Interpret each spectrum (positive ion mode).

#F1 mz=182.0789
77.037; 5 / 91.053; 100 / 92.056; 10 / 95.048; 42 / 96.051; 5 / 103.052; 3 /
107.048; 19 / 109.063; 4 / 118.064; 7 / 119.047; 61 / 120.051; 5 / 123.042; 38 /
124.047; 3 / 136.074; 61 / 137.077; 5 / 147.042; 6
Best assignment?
[M+H]+ of C9H11NO3, probably Tyrosine, NC(Cc1ccc(O)cc1)C(=O)O. Likely class: Carboxylic acids and derivatives. Estimated probability 0.90. RT 20 s.
Ranked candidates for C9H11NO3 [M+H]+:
Tyrosine, NC(Cc1ccc(O)cc1)C(=O)O (0.90)
other (0.10)
Peaks:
147.042 = C9H7O2+ (H2O + NH3 lost)
136.074 = C8H10NO+ tyrosine immonium
123.042 = C7H7O2+ (C2H5NO lost)
119.047 = C8H7O+ (CH5NO2 lost)
118.064 = C8H8N+ (CH2O2 + H2O lost)
109.063 = C7H9O+ (piece *Cc1ccc(O)cc1)
107.048 = C7H7O+ hydroxybenzyl
95.048 = C6H7O+ (piece *c1ccc(O)cc1)
91.053 = C7H7+ benzyl/tropylium
77.037 = C6H5+ phenyl

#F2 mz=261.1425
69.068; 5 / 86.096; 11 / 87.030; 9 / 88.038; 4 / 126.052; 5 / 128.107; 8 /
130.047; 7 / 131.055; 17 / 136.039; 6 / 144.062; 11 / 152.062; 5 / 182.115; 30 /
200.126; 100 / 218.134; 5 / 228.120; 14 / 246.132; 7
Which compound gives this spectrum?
Best ion formula, uncertain: C11H21N2O5+. Estimated probability 0.86. RT 24 s.
Peaks:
200.126 = C10H18NO3+ (CH3NO2 lost)
182.115 = C10H16NO2+ (CH5NO3 lost)
136.039 = C7H6NO2+
130.047 = C5H8NO3+
128.107 = C7H14NO+
126.052 = C6H8NO2+
88.038 = C3H6NO2+
86.096 = C5H12N+
69.068 = C5H9+

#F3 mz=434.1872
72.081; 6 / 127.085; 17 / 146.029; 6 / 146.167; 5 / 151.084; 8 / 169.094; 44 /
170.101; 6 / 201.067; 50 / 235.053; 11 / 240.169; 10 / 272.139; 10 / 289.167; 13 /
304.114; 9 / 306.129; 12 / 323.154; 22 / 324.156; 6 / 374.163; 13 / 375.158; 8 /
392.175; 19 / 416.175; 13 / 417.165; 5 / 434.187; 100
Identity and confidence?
Likely formula C17H31N5O4S2 ([M+H]+, ion C17H32N5O4S2+). Estimated probability 0.83. RT 26 s.
Peaks:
434.187 = C17H32N5O4S2+ (precursor)
416.175 = C17H30N5O3S2+ (H2O lost)
392.175 = C15H30N5O3S2+ (C2H2O lost)
374.163 = C15H28N5O2S2+ (C2H4O2 lost)
323.154 = C12H27N4O2S2+
306.129 = C12H24N3O2S2+
304.114 = C12H22N3O2S2+
289.167 = C12H25N4O2S+
240.169 = C12H22N3O2+
170.101 = C6H12N5O+
151.084 = C8H11N2O+
127.085 = C6H11N2O+
72.081 = C4H10N+

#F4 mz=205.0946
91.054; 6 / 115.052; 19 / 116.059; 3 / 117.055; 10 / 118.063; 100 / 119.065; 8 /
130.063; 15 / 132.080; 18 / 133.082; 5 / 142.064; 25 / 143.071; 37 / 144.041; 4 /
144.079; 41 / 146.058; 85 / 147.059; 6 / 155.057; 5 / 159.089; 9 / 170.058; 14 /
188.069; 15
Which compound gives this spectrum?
[M+H]+ of C11H12N2O2, probably Tryptophan, NC(Cc1c[nH]c2ccccc12)C(=O)O. Estimated probability 0.72. RT 57 s.
Ranked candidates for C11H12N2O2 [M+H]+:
Tryptophan, NC(Cc1c[nH]c2ccccc12)C(=O)O (0.72)
other (0.28)
Peaks:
188.069 = C11H10NO2+ (NH3 lost)
170.058 = C11H8NO+ (H2O + NH3 lost)
159.089 = C10H11N2+ tryptophan immonium
146.058 = C9H8NO+ (C2H5NO lost)
144.079 = C10H10N+ (CH3NO2 lost)
142.064 = C10H8N+ (CH5NO2 lost)
132.080 = C9H10N+ (piece *Cc1c[nH]c2ccccc12)
130.063 = C9H8N+ indolylmethyl (quinolinium)
118.063 = C8H8N+ (piece *c1c[nH]c2ccccc12)
115.052 = C9H7+ (C2H6N2O2 lost)
91.054 = C7H7+

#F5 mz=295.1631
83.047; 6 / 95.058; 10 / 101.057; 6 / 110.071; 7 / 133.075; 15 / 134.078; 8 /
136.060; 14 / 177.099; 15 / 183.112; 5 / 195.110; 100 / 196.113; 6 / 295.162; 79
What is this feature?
Best ion formula, uncertain: C15H23N2O4+. Estimated probability 0.61. RT 143 s.
Peaks:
295.162 = C15H23N2O4+ (precursor)
195.110 = C10H15N2O2+
183.112 = C9H15N2O2+
177.099 = C10H13N2O+
136.060 = C4H10NO4+
133.075 = C8H9N2+
101.057 = C5H9O2+
95.058 = C5H7N2+
83.047 = C5H7O+

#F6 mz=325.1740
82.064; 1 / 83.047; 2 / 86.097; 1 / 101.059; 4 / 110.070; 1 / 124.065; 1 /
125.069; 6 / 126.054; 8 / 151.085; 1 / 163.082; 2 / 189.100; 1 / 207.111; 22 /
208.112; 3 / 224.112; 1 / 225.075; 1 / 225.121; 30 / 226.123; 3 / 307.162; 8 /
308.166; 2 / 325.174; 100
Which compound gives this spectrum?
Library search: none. Tentative formulas, best first: C16H25N2O5+ (score 0.76, explains 77%). If right, neutral C16H24N2O5, [M+H]+. Assuming C16H25N2O5+: fragment formulas: 307.162 C16H23N2O4+, 225.121 C11H17N2O3+, 207.111 C11H15N2O2+, 189.100 C11H13N2O+, 126.054 C6H8NO2+, 125.069 C6H9N2O+, 101.059 C5H9O2+, 83.047 C5H7O+. Losses from the precursor: H2O to 307.162. RT 164 s.

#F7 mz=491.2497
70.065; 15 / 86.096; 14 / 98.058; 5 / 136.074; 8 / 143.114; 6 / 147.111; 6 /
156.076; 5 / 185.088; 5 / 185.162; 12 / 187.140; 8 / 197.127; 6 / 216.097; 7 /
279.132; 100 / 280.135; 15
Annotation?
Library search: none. No confident formula. By mass alone: 86.096 C5H12N+, 70.065 C4H8N+. RT 180 s.

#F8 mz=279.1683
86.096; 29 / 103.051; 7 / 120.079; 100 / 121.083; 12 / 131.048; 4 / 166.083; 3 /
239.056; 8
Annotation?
Tentatively H-Phe-Leu-OH, CC(C)CC(NC(=O)C(N)Cc1ccccc1)C(=O)O or a related isomer (C15H22N2O3, [M+H]+). Likely class: Carboxylic acids and derivatives. Estimated probability 0.55. RT 184 s.
Peaks:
131.048 = C9H7O+
120.079 = C8H10N+
86.096 = C5H12N+

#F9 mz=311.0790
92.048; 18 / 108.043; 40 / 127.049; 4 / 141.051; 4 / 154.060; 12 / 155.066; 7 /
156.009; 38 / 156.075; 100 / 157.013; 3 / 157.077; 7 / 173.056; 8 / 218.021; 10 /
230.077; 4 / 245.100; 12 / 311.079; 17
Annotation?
[M+H]+ of C12H14N4O4S, probably Sulfadimethoxine, COc1cc(NS(=O)(=O)c2ccc(N)cc2)nc(OC)n1. Likely class: Benzene and substituted derivatives. Estimated probability 0.79. RT 235 s.
Ranked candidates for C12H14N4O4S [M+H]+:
Sulfadimethoxine, COc1cc(NS(=O)(=O)c2ccc(N)cc2)nc(OC)n1 (0.79)
sulphamoprine, COc1cc(OC)nc(NS(=O)(=O)c2ccc(N)cc2)n1 (0.09)
Sulfadoxine, COc1ncnc(NS(=O)(=O)c2ccc(N)cc2)c1OC (0.05)
other (0.07)
Peaks:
311.079 = C12H15N4O4S+ (precursor)
245.100 = C12H13N4O2+ (H2O2S lost)
218.021 = C6H8N3O4S+ (piece *S(=O)(=O)Nc1cc(OC)nc(OC)n1)
156.075 = C6H10N3O2+ (piece *Nc1cc(OC)nc(OC)n1)
156.009 = C6H6NO2S+ (piece *S(=O)(=O)c1ccc(N)cc1)
154.060 = C6H8N3O2+ (piece *Nc1cc(OC)nc(OC)n1)
127.049 = C5H7N2O2+
108.043 = C6H6NO+
92.048 = C6H6N+ (piece *c1ccc(N)cc1)

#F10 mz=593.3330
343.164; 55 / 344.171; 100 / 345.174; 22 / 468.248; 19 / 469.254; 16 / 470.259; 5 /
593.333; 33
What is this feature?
Likely formula C33H44N4O6 ([M+H]+, ion C33H45N4O6+). Likely class: Tetrapyrroles and derivatives. Estimated probability 0.74. RT 248 s.
Ranked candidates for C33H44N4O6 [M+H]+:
CCC1=C(C)C(Cc2[nH]c(C=C3N=C(CC4NC(=O)C(C)C4CC)C(C)=C3CCC(=O)O)c(CCC(=O)O)c2C)NC1=O (in silico) (0.16)
other (0.84)
Peaks:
593.333 = C33H45N4O6+ (precursor)
469.254 = C28H37O6+
344.171 = C22H22N3O+

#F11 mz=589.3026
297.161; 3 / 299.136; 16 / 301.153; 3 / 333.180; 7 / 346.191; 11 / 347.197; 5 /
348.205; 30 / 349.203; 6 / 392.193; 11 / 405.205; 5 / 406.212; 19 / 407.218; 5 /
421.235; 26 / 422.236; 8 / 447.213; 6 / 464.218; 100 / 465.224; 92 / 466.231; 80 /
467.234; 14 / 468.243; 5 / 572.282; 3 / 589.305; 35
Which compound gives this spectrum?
Likely formula C33H40N4O6 ([M+H]+, ion C33H41N4O6+). Likely class: Tetrapyrroles and derivatives. Estimated probability 0.87. RT 279 s.
Ranked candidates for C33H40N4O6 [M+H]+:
CC=C1C(=CC2=NC(=Cc3[nH]c(CC4NC(=O)C(CC)=C4C)c(C)c3CCC(=O)O)C(CCC(=O)O)=C2C)NC(=O)C1C (in silico) (0.13)
other (0.87)
Peaks:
468.243 = C26H34N3O5+
465.224 = C28H33O6+
464.218 = C31H30NO3+
447.213 = C28H31O5+
349.203 = C14H29N4O6+
348.205 = C22H26N3O+
299.136 = C17H19N2O3+

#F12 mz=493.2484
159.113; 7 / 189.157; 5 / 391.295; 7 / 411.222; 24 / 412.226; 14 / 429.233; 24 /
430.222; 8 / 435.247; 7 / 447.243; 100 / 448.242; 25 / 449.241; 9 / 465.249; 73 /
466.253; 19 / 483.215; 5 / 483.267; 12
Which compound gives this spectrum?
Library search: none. No confident formula. Losses from the precursor: CO to 465.249, CH2O2 to 447.243, CH2O2 + H2O to 429.233. RT 292 s.

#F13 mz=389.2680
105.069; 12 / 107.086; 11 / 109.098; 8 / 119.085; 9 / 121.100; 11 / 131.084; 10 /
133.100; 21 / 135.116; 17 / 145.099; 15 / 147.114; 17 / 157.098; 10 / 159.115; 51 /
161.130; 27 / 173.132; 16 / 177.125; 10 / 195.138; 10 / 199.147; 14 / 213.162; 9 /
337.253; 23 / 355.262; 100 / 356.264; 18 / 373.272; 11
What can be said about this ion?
Composition C24H37O4+; not identified further. Likely class: Steroids and steroid derivatives. Estimated probability 0.99. RT 297 s.
Peaks:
213.162 = C16H21+
199.147 = C15H19+
195.138 = C12H19O2+
177.125 = C12H17O+
173.132 = C13H17+
161.130 = C12H17+
159.115 = C12H15+
157.098 = C12H13+
147.114 = C11H15+
145.099 = C11H13+
135.116 = C10H15+
133.100 = C10H13+
131.084 = C10H11+
121.100 = C9H13+
119.085 = C9H11+
107.086 = C8H11+
105.069 = C8H9+

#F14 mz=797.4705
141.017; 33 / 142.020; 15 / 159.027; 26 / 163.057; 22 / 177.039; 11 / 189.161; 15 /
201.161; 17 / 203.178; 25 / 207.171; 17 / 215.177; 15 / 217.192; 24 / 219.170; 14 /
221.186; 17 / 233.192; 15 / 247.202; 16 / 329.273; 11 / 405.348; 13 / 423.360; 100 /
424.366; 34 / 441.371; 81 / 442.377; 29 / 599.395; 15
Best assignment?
Tentatively Soyasaponin III, CC1(C)CC(O)C2(C)CCC3(C)C(=CCC4C5(C)CCC(OC6OC(C(=O)O)C(O)C(O)C6OC6OC(CO)C(O)C(O)C6O)C(C)(CO)C5CCC43C)C2C1 or a related isomer (C42H68O14, [M+H]+). Likely class: Prenol lipids. Estimated probability 0.67. RT 323 s.
Ranked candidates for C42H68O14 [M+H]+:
Soyasaponin III, CC1(C)CC(O)C2(C)CCC3(C)C(=CCC4C5(C)CCC(OC6OC(C(=O)O)C(O)C(O)C6OC6OC(CO)C(O)C(O)C6O)C(C)(CO)C5CCC43C)C2C1 (0.67)
CC1(C)CC2C3=CCC4C5(C)CCC(OC6OC(C(=O)O)C(O)C(O)C6OC6OC(CO)C(O)C(O)C6O)C(C)(CO)C5CCC4(C)C3(C)CCC2(C)CC1O (0.07)
other (0.26)
Peaks:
599.395 = C29H59O12+
441.371 = C30H49O2+
423.360 = C30H47O+
405.348 = C30H45+
247.202 = C17H27O+
221.186 = C15H25O+
219.170 = C15H23O+
217.192 = C16H25+
215.177 = C16H23+
207.171 = C14H23O+
203.178 = C15H23+
201.161 = C15H21+
189.161 = C14H21+
163.057 = C6H11O5+
159.027 = C6H7O5+
141.017 = C6H5O4+

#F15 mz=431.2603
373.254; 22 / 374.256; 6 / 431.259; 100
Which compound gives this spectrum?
Likely formula C20H40O8 ([M+Na]+, ion C20H40NaO8+). Likely class: Carboxylic acids and derivatives. Estimated probability 0.94. RT 352 s.
Ranked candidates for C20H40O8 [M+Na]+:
CCCCCCCCOCCOCCOCCOCCOCCOCC(=O)O (0.46)
other (0.54)

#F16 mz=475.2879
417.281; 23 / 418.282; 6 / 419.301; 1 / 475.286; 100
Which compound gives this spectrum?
Likely formula C22H44O9 ([M+Na]+, ion C22H44NaO9+). A better scan would help confirm this. Estimated probability 0.76. RT 353 s.
Ranked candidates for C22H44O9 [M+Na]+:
CCCCCCCCOCCOCCOCCOCCOCCOCCOCC(=O)O (0.33)
other (0.67)

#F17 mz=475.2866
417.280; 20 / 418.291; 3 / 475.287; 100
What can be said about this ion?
Likely formula C22H44O9 ([M+Na]+, ion C22H44NaO9+). Estimated probability 0.82. RT 354 s.
Ranked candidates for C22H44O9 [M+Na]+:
CCCCCCCCOCCOCCOCCOCCOCCOCCOCC(=O)O (0.46)
other (0.54)

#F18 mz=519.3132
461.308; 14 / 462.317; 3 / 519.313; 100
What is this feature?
[M+Na]+ of C24H48O10; best candidate, uncertain: CCCCCCCCOCCOCCOCCOCCOCCOCCOCCOCC(=O)O. Likely class: Carboxylic acids and derivatives. Estimated probability 0.60. RT 354 s.
Ranked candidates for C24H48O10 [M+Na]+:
CCCCCCCCOCCOCCOCCOCCOCCOCCOCCOCC(=O)O (0.60)
other (0.40)
Peaks:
519.313 = C24H48NaO10+ (precursor)
461.308 = C24H45O8+ (H3NaO2 lost)

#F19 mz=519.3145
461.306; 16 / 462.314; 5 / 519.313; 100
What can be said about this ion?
[M+Na]+ of C24H48O10; best candidate, uncertain: CCCCCCCCOCCOCCOCCOCCOCCOCCOCCOCC(=O)O. Estimated probability 0.60. RT 355 s.
Ranked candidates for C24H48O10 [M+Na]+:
CCCCCCCCOCCOCCOCCOCCOCCOCCOCCOCC(=O)O (0.60)
other (0.40)

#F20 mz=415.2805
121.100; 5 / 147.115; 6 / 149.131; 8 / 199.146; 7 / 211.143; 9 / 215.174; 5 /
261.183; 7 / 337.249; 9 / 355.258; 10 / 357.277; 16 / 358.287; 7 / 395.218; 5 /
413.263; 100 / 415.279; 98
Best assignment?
Composition C24H40NaO4+; not identified further. RT 363 s.

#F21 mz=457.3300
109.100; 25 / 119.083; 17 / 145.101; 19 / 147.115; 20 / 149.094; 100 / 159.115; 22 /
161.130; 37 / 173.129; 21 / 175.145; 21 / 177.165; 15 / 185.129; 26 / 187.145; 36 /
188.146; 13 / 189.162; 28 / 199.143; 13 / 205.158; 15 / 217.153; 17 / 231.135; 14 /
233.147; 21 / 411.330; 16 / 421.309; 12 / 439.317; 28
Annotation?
Likely formula C29H44O4 ([M+H]+, ion C29H45O4+). Estimated probability 0.83. RT 380 s.
Ranked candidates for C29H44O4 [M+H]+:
30-Norhederagenin, C=C1CCC2(C(=O)O)CCC3(C)C(=CCC4C5(C)CCC(O)C(C)(CO)C5CCC43C)C2C1 (0.11)
CC(C)=CCCC1=C2C(CC3(C)C2CC(O)C2C4(C)CCC(O)C(C)C4CCC23C)OC1=O (0.04)
other (0.85)
Peaks:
439.317 = C29H43O3+ (H2O lost)
421.309 = C29H41O2+ (2 H2O lost)
231.135 = C15H19O2+
205.158 = C14H21O+
189.162 = C14H21+
187.145 = C14H19+
185.129 = C14H17+
175.145 = C13H19+
173.129 = C13H17+
161.130 = C12H17+
159.115 = C12H15+
149.094 = C10H13O+
147.115 = C11H15+
145.101 = C11H13+
119.083 = C9H11+
109.100 = C8H13+

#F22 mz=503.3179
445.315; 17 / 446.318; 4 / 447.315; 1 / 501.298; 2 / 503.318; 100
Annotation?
Best ion formula, uncertain: C24H48NaO9+. Estimated probability 0.59. RT 398 s.
Ranked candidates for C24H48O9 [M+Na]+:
CCCCCCCCCCOCCOCCOCCOCCOCCOCCOCC(=O)O (0.43)
other (0.57)
Peaks:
503.318 = C24H48NaO9+ (precursor)
445.315 = C24H45O7+ (H3NaO2 lost)

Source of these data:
Sample origin: Mus musculus
Acquired on: maXis
Genotype: ChAT-Cre
Material: cecal content
Time: post-injection day 10
Extract: 50% methanol
Method: C18 UHPLC maXis positive
Treatment: DREADD stimulation
Latitude and longitude as deposited: 34.15 N, 118.14 W
Title: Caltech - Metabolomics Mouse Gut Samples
Tags: mouse, fecal, cecum
Accession: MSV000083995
